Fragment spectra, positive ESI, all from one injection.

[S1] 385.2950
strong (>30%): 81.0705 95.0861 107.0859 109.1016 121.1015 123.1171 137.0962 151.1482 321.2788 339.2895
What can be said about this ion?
Ion C22H41O5+, likely [M+H]+ of C22H40O5; structure open. (p = 0.85). Retention time: 612 s.
Annotated peaks: 339.2895 C21H39O3+ (loss of CH2O2); 151.1482 C11H19+; 109.1016 C8H13+; 107.0859 C8H11+; 95.0861 C7H11+; 81.0705 C6H9+

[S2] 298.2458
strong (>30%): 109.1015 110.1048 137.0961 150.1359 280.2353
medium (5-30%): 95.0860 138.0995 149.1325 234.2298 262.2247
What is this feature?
Ion formula probably C18H33O3+. The selected precursor is its M+1 isotope peak. Retention time: 613 s.

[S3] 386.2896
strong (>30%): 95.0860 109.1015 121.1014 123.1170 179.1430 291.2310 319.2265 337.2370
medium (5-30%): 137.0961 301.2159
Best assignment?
Ion C21H40NO5+, likely [M+NH4]+ of C21H36O5; structure open. (p = 0.95). Retention time: 618 s.
Annotated peaks: 179.1430 C12H19O+; 109.1015 C8H13+; 95.0860 C7H11+

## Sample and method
Source given for the study: environmental samples
MS platform: Q Exactive
Preparation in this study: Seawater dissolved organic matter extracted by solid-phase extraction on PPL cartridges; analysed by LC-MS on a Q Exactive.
Extract: solid-phase extraction, PPL cartridge
Material: seawater dissolved organic matter
Setting: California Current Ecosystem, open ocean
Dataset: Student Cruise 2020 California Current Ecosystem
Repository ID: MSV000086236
